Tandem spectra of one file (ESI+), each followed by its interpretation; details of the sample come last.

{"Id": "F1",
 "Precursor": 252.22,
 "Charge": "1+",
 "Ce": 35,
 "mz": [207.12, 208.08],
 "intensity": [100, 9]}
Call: Likely siloxane background ion. This scan alone may not settle the call. Retention time: 14.1 min.

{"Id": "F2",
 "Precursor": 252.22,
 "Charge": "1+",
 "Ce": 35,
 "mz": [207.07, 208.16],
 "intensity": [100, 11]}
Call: Likely siloxane background ion. This scan alone may not settle the call. Retention time: 14.2 min.

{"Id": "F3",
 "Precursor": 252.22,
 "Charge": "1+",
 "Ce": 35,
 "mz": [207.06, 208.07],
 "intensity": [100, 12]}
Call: Likely siloxane background ion. This scan alone may not settle the call. Retention time: 14.3 min.

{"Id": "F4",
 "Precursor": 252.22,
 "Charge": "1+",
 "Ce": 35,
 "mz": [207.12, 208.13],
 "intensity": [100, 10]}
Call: Likely siloxane background ion. This scan alone may not settle the call. Retention time: 14.2 min.

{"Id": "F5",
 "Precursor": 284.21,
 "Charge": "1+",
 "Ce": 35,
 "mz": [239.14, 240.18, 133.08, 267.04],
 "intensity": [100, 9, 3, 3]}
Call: Best ion formula, uncertain: C12H30NO6+. This spectrum alone may not be enough to confirm it. Retention time: 20.4 min.

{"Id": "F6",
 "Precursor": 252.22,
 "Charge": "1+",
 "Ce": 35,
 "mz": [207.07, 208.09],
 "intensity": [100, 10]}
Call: Likely siloxane background ion. This scan alone may not settle the call. Retention time: 14.1 min.

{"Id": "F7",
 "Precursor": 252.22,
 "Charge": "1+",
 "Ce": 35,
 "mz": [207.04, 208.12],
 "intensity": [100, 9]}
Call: Likely siloxane background ion. This scan alone may not settle the call. Retention time: 14.2 min.

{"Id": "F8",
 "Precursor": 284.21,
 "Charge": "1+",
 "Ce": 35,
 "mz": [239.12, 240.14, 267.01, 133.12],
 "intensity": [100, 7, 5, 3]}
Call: Best ion formula, uncertain: C12H30NO6+. This spectrum alone may not be enough to confirm it. Retention time: 17.8 min.

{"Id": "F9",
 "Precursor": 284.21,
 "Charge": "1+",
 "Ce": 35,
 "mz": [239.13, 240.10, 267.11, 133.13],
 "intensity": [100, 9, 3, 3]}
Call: Best ion formula, uncertain: C12H30NO6+. This spectrum alone may not be enough to confirm it. Retention time: 20.4 min.

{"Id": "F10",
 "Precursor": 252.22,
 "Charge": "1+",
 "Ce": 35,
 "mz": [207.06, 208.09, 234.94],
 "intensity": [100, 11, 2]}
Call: Likely siloxane background ion. This scan alone may not settle the call. Retention time: 14.2 min.

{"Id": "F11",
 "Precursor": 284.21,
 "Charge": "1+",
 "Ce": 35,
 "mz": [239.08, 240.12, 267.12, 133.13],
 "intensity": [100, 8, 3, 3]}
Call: Best ion formula, uncertain: C12H30NO6+. This spectrum alone may not be enough to confirm it. Retention time: 20.4 min.

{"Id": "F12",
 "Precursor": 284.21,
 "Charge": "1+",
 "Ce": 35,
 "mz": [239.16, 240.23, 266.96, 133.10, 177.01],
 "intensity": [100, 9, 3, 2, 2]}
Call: Best ion formula, uncertain: C12H30NO6+. This spectrum alone may not be enough to confirm it. Retention time: 20.5 min.

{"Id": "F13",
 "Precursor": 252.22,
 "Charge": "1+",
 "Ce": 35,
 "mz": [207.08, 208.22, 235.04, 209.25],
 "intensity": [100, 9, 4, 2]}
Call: Likely siloxane background ion. This scan alone may not settle the call. Retention time: 14.1 min.

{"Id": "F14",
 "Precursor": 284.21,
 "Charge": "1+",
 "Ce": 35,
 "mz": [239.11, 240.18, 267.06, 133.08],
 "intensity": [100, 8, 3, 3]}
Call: Best ion formula, uncertain: C12H30NO6+. This spectrum alone may not be enough to confirm it. Retention time: 20.4 min.

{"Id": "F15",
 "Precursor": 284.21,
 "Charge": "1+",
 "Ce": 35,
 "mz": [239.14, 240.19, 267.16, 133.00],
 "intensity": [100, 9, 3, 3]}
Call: Best ion formula, uncertain: C12H30NO6+. This spectrum alone may not be enough to confirm it. Retention time: 20.3 min.

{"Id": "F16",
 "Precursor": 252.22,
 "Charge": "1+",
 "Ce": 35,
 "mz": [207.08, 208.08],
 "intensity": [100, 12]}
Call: Likely siloxane background ion. This scan alone may not settle the call. Retention time: 14.2 min.

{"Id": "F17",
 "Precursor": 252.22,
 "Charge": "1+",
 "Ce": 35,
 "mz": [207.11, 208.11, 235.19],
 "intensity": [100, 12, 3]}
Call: Likely siloxane background ion. This scan alone may not settle the call. Retention time: 14.1 min.

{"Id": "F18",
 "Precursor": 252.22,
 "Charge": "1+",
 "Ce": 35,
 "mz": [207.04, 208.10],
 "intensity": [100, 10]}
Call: Likely siloxane background ion. This scan alone may not settle the call. Retention time: 14.1 min.

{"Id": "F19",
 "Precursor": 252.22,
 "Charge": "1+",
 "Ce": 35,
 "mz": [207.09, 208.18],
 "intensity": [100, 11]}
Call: Likely siloxane background ion. This scan alone may not settle the call. Retention time: 14.2 min.

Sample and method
MS platform: LTQ-FT (Thermo Fisher Scientific)
Sample metadata: blank injection
Title: Lotus japonicus flower metabolite analysis
Accession: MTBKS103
